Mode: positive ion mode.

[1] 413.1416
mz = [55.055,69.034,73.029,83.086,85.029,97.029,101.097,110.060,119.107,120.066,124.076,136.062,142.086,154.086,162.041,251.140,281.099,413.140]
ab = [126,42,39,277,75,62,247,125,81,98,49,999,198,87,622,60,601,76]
[M+H]+ of C15H20N6O8, probably N6-Threonylcarbamoyladenosine, CC(O)C(NC(=O)Nc1ncnc2c1ncn2C1OC(CO)C(O)C1O)C(=O)O. Class: Purine nucleosides. Collision energy 27.5.
Peaks: 413.140 C15H21N6O8+ precursor; 281.099 C10H13N6O4+ (piece *n1cnc2c(NC(=O)NC(C(=O)O)C(C)O)ncnc21); 251.140 C13H19N2O3+ loss of C2H2N4O5; 162.041 C6H4N5O+; 154.086 C8H12NO2+; 142.086 C7H12NO2+; 136.062 C5H6N5+ protonated adenine; 124.076 C7H10NO+; 120.066 C4H10NO3+ (piece *NC(C(=O)O)C(C)O); 119.107 C6H15O2+; 110.060 C6H8NO+; 101.097 C6H13O+; 97.029 C5H5O2+; 85.029 C4H5O2+; 83.086 C6H11+; 69.034 C4H5O+; 55.055 C4H7+
Ranked candidates for C15H20N6O8 [M+H]+: N6-Threonylcarbamoyladenosine, CC(O)C(NC(=O)Nc1ncnc2c1ncn2C1OC(CO)C(O)C1O)C(=O)O, p=0.71; none of these, p=0.29

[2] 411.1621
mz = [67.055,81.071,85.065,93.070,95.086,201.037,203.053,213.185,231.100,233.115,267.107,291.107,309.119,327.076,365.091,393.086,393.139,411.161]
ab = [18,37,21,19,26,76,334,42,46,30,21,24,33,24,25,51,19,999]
Mass differences fit C6H12O6 to 231.100. Fragments with one fitting formula: 95.086 C7H11+, 93.070 C7H9+, 85.065 C5H9O+, 81.071 C6H9+, 67.055 C5H7+. Formula candidates: C18H28NaO9+ 0.25. Collision energy 27.5.

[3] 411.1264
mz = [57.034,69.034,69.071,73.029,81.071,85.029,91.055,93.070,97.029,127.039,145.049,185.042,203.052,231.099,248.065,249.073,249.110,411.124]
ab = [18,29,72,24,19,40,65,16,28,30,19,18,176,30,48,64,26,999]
Mass differences fit C6H10O5 to 249.073. Fragments with one fitting formula: 127.039 C6H7O3+, 97.029 C5H5O2+, 93.070 C7H9+, 91.055 C7H7+, 85.029 C4H5O2+, 81.071 C6H9+, 73.029 C3H5O2+, 69.034 C4H5O+, 57.034 C3H5O+. Collision energy 27.5.

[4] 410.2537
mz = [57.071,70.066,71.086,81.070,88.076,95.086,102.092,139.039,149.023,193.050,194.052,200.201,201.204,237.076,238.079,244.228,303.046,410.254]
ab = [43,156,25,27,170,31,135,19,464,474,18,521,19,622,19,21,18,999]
C22H36NO6+; most likely C22H35NO6 as [M+H]+. No structure assigned. Collision energy 27.5.
Peaks: 410.254 C22H36NO6+ precursor; 237.076 C12H13O5+ loss of C10H23NO; 200.201 C12H26NO+; 193.050 C10H9O4+; 149.023 C8H5O3+; 102.092 C5H12NO+; 95.086 C7H11+; 88.076 C4H10NO+; 81.070 C6H9+; 71.086 C5H11+; 70.066 C4H8N+; 57.071 C4H9+
Ranked candidates for C22H35NO6 [M+H]+: CCCCCCCCN(CCO)CCOC(=O)c1ccc(C(=O)OCCO)cc1 (in silico), p=0.16; none of these, p=0.84

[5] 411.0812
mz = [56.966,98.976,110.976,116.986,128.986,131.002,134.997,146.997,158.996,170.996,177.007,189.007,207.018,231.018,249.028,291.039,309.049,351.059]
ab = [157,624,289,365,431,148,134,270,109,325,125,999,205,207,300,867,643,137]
Likely calcium adduct ion: CaC13H23O12+. Collision energy 27.5.

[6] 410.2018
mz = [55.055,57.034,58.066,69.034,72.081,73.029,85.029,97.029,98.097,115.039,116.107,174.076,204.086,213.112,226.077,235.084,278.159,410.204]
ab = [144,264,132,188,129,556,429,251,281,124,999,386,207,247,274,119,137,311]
Tentative composition C17H32NO10+. Collision energy 27.5.
Peaks: 410.204 C17H32NO10+ precursor; 278.159 C12H24NO6+ loss of C5H8O4; 213.112 C11H17O4+ loss of C6H15NO6; 204.086 C8H14NO5+; 174.076 C7H12NO4+; 116.107 C6H14NO+; 115.039 C5H7O3+; 98.097 C6H12N+; 97.029 C5H5O2+; 85.029 C4H5O2+; 73.029 C3H5O2+; 72.081 C4H10N+; 69.034 C4H5O+; 58.066 C3H8N+; 57.034 C3H5O+; 55.055 C4H7+

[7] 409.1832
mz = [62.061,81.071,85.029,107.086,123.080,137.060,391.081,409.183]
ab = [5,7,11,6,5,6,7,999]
C19H30NaO8+; most likely C19H30O8 as [M+Na]+. No structure assigned. Collision energy 27.5.
Peaks: 409.183 C19H30NaO8+ precursor; 137.060 C8H9O2+; 123.080 C8H11O+; 107.086 C8H11+; 85.029 C4H5O2+; 81.071 C6H9+
Ranked candidates for C19H30O8 [M+Na]+: CC(=O)C=CC12OC1(C)CC(OC1OC(CO)C(O)C(O)C1O)CC2(C)C, p=0.38; Apocynoside I, CC(O)C=CC1C(COC2OC(CO)C(O)C(O)C2O)=CC(=O)CC1(C)C, p=0.05; none of these, p=0.57

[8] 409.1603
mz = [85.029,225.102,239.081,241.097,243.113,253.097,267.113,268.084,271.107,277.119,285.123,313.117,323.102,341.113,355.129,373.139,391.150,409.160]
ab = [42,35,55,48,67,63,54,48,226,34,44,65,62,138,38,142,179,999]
Tentative composition C19H25N2O8+. Collision energy 27.5.
Peaks: 409.160 C19H25N2O8+ precursor; 391.150 C19H23N2O7+ loss of H2O; 373.139 C19H21N2O6+ loss of 2 H2O; 355.129 C19H19N2O5+ loss of 3 H2O; 341.113 C18H17N2O5+ loss of CH8O3; 285.123 C16H17N2O3+ loss of C3H8O5; 277.119 C14H17N2O4+ loss of C5H8O4; 271.107 C15H15N2O3+ loss of C4H10O5; 267.113 C16H15N2O2+ loss of C3H10O6; 243.113 C14H15N2O2+ loss of C5H10O6; 241.097 C14H13N2O2+ loss of C5H12O6; 225.102 C14H13N2O+ loss of C5H12O7; 85.029 C4H5O2+

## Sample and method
Source given for the study: Lespedeza thunbergii subsp. Formosa
Instrument: Q Exactive
Title: Reference metabolome of Lespedeza thunbergii subsp. Formosa, several tissues, redundant spectra removed
